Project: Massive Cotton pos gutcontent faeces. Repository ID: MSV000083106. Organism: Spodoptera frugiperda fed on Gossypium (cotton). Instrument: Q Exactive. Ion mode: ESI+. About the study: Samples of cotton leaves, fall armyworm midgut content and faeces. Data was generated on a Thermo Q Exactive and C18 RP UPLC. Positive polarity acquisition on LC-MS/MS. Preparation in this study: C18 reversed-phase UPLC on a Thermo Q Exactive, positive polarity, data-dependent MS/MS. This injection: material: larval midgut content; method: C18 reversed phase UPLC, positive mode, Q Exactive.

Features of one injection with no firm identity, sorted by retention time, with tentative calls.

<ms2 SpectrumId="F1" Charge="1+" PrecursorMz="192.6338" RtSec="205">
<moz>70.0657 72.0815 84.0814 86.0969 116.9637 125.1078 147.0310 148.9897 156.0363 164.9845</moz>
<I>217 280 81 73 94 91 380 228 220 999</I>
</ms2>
Unassigned.

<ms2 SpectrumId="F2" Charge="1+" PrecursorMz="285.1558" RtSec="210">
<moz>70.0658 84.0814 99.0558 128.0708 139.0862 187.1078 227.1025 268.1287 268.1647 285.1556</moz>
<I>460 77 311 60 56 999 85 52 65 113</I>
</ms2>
Best ion formula, uncertain: C12H21N4O4+.
Peak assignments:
- 70.0658 C4H8N+
- 84.0814 C5H10N+
- 99.0558 C4H7N2O+
- 128.0708 C6H10NO2+
- 139.0862 C7H11N2O+
- 187.1078 C8H15N2O3+ loss of C4H6N2O
- 227.1025 C10H15N2O4+ loss of C2H6N2
- 285.1556 C12H21N4O4+ (precursor)

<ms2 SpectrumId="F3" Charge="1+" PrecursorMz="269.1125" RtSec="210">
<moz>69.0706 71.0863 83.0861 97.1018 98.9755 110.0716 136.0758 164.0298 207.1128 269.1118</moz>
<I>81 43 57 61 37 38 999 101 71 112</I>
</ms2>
Tentatively Tyrosyl-Serine, NC(Cc1ccc(O)cc1)C(=O)NC(CO)C(=O)O or a related isomer (C12H16N2O5, [M+H]+). Likely class: Carboxylic acids and derivatives.
Peak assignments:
- 69.0706 C5H9+
- 71.0863 C5H11+
- 83.0861 C6H11+
- 97.1018 C7H13+
- 136.0758 C8H10NO+
- 207.1128 C11H15N2O2+ loss of CH2O3
- 269.1118 C12H17N2O5+ (precursor)
Ranked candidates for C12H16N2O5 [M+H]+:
- 53% Tyrosyl-Serine, NC(Cc1ccc(O)cc1)C(=O)NC(CO)C(=O)O
- 3% NC(COC(=O)C(N)Cc1ccc(O)cc1)C(=O)O
- 44% not listed

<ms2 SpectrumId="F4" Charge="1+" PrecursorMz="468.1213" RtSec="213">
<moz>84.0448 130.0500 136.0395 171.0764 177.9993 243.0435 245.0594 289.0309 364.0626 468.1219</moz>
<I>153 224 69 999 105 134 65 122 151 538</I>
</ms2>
Candidate ion formulas, none certain: C17H23N3NaO11+ (85% of fragment height). Small ions: 171.0764 C7H11N2O3+, 130.0500 C5H8NO3+, 84.0448 C4H6NO+. Possible markers: 84.0448 (glutamate or glutamine fragment).

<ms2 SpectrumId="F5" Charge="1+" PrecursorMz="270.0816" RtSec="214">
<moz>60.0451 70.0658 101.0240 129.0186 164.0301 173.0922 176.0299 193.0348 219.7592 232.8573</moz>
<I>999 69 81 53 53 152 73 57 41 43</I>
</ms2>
Small ions: 129.0186 C5H5O4+, 101.0240 C4H5O3+, 70.0658 C4H8N+.

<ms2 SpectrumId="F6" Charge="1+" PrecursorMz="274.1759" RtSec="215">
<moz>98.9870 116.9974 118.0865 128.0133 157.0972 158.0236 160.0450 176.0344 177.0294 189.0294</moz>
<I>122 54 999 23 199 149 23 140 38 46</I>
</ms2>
Candidate ion formulas, none certain: C12H24N3O4+ (39% of fragment height). Small ions: 157.0972 C7H13N2O2+, 118.0865 C5H12NO2+.

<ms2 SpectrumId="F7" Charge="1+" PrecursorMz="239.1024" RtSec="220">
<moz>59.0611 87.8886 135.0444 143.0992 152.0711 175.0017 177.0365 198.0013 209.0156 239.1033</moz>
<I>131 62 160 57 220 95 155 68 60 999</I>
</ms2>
Best ion formula, uncertain: C11H15N2O4+.
Peak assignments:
- 59.0611 C2H7N2+
- 135.0444 C8H7O2+
- 152.0711 C8H10NO2+ loss of C3H5NO2
- 239.1033 C11H15N2O4+ (precursor)

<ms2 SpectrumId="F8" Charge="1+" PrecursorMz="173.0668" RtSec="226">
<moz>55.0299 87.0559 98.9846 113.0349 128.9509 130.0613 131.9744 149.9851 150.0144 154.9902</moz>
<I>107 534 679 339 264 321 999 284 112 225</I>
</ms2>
C5H9N4O3+; most likely C5H8N4O3 as [M+H]+. No structure assigned. Some main peaks are unassigned, so the spectrum may be mixed.

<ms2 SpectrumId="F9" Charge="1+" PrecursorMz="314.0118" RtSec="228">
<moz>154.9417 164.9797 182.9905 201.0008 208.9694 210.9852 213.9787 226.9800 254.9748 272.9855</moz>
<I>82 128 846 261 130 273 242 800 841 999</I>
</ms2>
Reads as inorganic or metal-containing ion.

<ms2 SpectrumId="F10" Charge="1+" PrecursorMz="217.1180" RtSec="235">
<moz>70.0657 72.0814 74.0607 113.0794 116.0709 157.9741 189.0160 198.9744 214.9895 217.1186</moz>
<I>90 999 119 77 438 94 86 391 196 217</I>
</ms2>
C9H17N2O4+; most likely C9H16N2O4 as [M+H]+. No structure assigned. Likely class: Carboxylic acids and derivatives.
Peak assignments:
- 70.0657 C4H8N+
- 72.0814 C4H10N+
- 74.0607 C3H8NO+
- 116.0709 C5H10NO2+
- 217.1186 C9H17N2O4+ (precursor)
Ranked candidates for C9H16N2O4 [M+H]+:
- 11% H-thr-pro-oh, CC(O)C(N)C(=O)N1CCCC1C(=O)O
- 89% not listed

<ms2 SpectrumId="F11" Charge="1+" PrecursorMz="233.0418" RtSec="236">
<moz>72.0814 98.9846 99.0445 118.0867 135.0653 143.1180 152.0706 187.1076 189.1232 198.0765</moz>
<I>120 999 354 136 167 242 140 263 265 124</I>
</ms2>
C5H14O8P+; most likely C5H13O8P as [M+H]+. No structure assigned.

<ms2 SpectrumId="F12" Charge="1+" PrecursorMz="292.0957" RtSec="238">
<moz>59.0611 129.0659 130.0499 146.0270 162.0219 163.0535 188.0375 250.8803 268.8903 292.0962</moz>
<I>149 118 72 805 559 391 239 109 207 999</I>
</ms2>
Precursor loses C5H7NO3 to 163.0535. Small ions: 130.0499 C5H8NO3+, 129.0659 C5H9N2O2+.

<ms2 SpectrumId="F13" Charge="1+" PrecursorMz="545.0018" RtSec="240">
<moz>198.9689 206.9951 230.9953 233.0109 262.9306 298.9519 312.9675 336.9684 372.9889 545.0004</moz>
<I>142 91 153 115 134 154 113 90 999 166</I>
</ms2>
Reads as inorganic or metal-containing ion.

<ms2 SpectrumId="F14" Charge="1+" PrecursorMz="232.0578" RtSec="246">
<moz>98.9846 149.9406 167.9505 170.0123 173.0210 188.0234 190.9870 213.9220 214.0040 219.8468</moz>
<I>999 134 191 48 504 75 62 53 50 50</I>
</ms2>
Best ion formula, uncertain: C10H11NNaO4+. Another ion of the same compound would help confirm this.
Peak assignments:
- 173.0210 C8H6NaO3+ loss of C2H5NO

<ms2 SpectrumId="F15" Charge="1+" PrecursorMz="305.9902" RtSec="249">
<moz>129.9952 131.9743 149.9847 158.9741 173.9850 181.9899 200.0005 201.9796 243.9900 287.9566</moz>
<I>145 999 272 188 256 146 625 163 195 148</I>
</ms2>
Tentatively Risedronate, O=P(O)(O)C(O)(Cc1cccnc1)P(=O)(O)O (C7H11NO7P2, [M+Na]+).
Peak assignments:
- 201.9796 C4H7NNaO3P2+
- 243.9900 C6H9NNaO4P2+ loss of CH2O3
Ranked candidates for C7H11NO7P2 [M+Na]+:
- 56% Risedronate, O=P(O)(O)C(O)(Cc1cccnc1)P(=O)(O)O
- 44% not listed
